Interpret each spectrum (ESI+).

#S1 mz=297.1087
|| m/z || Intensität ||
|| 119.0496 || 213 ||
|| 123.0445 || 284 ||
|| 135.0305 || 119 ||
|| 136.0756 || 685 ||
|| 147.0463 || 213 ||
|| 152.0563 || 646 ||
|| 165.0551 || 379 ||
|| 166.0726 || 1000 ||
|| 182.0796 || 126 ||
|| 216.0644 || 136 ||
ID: Peaks explained: 152.0563 C4H10NO5+, 136.0756 C8H10NO+. Composition C13H17N2O6+; not identified further. Retention 82 s.

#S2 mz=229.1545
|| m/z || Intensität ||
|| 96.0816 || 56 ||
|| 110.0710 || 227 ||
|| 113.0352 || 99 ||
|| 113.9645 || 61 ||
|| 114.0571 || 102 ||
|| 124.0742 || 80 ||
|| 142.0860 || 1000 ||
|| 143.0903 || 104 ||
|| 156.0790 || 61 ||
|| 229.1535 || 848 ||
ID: By mass alone: 113.0352 C4H5N2O2+. Retention 66 s.

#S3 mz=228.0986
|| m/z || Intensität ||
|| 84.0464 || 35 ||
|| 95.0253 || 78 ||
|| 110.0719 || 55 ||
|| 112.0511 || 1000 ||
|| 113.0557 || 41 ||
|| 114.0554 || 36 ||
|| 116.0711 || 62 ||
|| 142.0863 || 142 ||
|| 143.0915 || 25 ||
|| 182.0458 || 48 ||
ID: Fragments: 142.0863 C7H12NO2+, 116.0711 C5H10NO2+, 112.0511 C4H6N3O+. Likely formula C9H13N3O4 ([M+H]+, ion C9H14N3O4+). Retention 56 s.
Ranked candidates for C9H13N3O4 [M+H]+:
- Deoxycytidine, N=c1ccn(C2CC(O)C(CO)O2)c(O)n1 0.21
- none of these 0.79

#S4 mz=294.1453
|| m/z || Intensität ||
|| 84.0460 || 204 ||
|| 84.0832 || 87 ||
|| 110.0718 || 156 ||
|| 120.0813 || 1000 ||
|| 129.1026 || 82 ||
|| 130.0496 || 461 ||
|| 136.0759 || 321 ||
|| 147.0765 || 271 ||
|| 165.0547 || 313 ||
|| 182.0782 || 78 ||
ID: Assigned ions: 165.0547 C9H9O3+, 136.0759 C8H10NO+, 130.0496 C5H8NO3+, 120.0813 C8H10N+. Likely Phe-Gln, NC(=O)CCC(NC(=O)C(N)Cc1ccccc1)C(=O)O or a close isomer (C14H19N3O4, [M+H]+). Retention 80 s.
Ranked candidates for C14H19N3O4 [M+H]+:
- Phe-Gln, NC(=O)CCC(NC(=O)C(N)Cc1ccccc1)C(=O)O 0.82
- none of these 0.18

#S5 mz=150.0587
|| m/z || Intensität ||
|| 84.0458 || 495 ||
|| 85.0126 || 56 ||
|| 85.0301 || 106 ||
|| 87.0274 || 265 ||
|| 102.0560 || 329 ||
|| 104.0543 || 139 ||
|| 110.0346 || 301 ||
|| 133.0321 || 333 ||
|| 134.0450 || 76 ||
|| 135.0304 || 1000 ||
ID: Precursor loses NH3 to 133.0321, CH2O2 to 104.0543, CH4S to 102.0560. Composition C5H12NO2S+; not identified further. A better scan would help confirm this. Retention 44 s.

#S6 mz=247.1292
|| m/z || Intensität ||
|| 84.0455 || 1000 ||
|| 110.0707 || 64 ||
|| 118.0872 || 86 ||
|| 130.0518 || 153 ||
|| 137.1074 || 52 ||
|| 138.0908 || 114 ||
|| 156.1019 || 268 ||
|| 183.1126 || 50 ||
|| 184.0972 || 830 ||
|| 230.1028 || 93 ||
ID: Assigned ions: 184.0972 C9H14NO3+, 84.0455 C4H6NO+. Tentatively gamma-glutamylvaline, CC(C)C(NC(=O)CCC(N)C(=O)O)C(=O)O (C10H18N2O5, [M+H]+). Retention 76 s.
Ranked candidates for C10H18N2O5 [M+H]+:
- gamma-glutamylvaline, CC(C)C(NC(=O)CCC(N)C(=O)O)C(=O)O 0.55
- 2-amino-5-[[(1S)-1-carboxybutyl]amino]-5-oxopentanoic acid, CCCC(NC(=O)CCC(N)C(=O)O)C(=O)O 0.04
- H-glu-val-oh, CC(C)C(NC(=O)C(N)CCC(=O)O)C(=O)O 0.03
- none of these 0.38

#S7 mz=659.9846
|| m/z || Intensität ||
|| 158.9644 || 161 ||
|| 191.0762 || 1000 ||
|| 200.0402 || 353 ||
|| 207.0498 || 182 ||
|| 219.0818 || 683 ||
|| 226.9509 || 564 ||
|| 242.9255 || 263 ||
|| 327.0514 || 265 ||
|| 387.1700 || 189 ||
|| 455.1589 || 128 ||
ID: Likely inorganic or metal-containing ion. A better scan would help confirm this. Retention 35 s.

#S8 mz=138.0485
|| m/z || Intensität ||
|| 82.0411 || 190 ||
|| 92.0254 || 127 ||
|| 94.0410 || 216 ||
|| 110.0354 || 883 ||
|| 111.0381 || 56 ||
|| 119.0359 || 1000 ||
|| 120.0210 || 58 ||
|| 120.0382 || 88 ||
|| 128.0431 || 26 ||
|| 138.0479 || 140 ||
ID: Not annotated. Retention 63 s.

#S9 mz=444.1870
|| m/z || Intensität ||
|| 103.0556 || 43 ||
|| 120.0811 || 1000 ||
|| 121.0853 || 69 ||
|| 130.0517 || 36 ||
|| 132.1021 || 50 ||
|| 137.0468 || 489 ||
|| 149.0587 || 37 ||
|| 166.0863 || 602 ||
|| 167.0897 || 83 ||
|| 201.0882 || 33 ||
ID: Precursor loses C12H20O10 to 120.0811. By mass alone: 132.1021 C6H14NO2+, 120.0811 C8H10N+. Often a marker: 120.0811 (phenylalanine immonium); isomers are possible. Retention 90 s.

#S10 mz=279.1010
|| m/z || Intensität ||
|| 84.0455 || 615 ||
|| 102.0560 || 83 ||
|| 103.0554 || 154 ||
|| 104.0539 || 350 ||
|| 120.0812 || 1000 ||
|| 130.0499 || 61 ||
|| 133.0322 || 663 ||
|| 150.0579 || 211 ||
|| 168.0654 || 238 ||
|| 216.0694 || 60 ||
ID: Precursor loses C5H7NO3 to 150.0579. Assigned ions: 133.0322 C5H9O2S+, 120.0812 C8H10N+, 104.0539 C4H10NS+, 84.0455 C4H6NO+. Tentatively gamma-Glutamylmethionine, CSCCC(NC(=O)CCC(N)C(=O)O)C(=O)O (C10H18N2O5S, [M+H]+). Likely class: Carboxylic acids and derivatives. Retention 79 s.
Ranked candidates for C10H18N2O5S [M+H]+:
- gamma-Glutamylmethionine, CSCCC(NC(=O)CCC(N)C(=O)O)C(=O)O 0.53
- none of these 0.47

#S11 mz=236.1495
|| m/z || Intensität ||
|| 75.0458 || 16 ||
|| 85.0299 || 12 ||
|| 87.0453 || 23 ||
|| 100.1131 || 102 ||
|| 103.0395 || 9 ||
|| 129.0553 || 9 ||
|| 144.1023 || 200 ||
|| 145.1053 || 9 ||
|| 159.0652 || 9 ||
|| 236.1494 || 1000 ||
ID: Tentative composition C10H22NO5+. Retention 40 s.
Ranked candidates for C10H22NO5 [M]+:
- C[N+](C)(C)CC(O)CC(=O)OCC(O)CO (in silico) 0.10
- none of these 0.90

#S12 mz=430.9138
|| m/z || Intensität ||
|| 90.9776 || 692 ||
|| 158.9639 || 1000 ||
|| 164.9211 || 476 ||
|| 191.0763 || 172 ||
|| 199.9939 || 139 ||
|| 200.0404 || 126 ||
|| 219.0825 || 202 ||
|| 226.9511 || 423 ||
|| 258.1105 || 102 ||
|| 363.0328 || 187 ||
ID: Likely inorganic or metal-containing ion. Retention 36 s.

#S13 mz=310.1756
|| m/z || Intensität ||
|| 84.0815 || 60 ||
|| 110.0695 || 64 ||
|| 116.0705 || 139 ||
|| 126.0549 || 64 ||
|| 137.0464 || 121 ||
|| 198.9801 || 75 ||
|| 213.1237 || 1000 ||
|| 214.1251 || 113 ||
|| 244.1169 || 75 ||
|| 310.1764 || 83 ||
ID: By mass alone: 126.0549 C6H8NO2+, 116.0705 C5H10NO2+, 84.0815 C5H10N+. Retention 69 s.

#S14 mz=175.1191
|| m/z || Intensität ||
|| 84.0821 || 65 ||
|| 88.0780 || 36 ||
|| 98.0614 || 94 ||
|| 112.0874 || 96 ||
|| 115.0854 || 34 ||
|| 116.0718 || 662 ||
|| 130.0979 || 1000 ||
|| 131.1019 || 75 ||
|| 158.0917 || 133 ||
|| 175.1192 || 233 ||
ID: Precursor loses NH3 to 158.0917, CH3NO to 130.0979. Tentatively Arginine, NC(N)=NCCCC(N)C(=O)O (C6H14N4O2, [M+H]+). A better scan would help confirm this. Retention 39 s.
Ranked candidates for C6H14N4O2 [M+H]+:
- Arginine, NC(N)=NCCCC(N)C(=O)O 0.58
- none of these 0.42

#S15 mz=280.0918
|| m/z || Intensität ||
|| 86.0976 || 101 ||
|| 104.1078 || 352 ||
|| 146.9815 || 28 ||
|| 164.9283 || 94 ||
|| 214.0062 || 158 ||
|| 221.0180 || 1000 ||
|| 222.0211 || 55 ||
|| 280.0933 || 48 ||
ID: Precursor loses C3H9N to 221.0180. Composition C8H20NNaO6P+; not identified further. This ion alone may not settle the call. Retention 38 s.

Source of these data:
Sample origin: Kyphosus hawaiiensis
Instrument: maXis
Preparation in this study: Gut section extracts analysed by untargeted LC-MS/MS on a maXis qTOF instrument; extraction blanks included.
Sample metadata: setting: farmed; treatment: Sargassum diet; material: gut (foregut or midgut)
Project: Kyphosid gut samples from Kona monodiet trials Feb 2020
Keywords: fish, seaweed, digestion, metabolomics
